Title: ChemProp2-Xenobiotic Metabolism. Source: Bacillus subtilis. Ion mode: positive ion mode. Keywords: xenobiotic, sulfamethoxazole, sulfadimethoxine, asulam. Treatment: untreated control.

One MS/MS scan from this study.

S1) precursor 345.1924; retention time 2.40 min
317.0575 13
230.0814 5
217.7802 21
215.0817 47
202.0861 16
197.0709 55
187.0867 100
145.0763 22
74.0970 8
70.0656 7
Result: Tentative composition C18H25N4O3+. Another ion of the same compound would help confirm this. (p = 0.60).
Annotated peaks: 70.0656: C4H8N+; 74.0970: C4H12N+; 145.0763: C9H9N2+; 187.0867: C11H11N2O+ (loss of C7H14N2O2); 197.0709: C12H9N2O+ (loss of C6H16N2O2); 202.0861: C12H12NO2+ (loss of C6H13N3O); 215.0817: C12H11N2O2+ (loss of C6H14N2O); 230.0814: C13H12NO3+ (loss of C5H13N3)
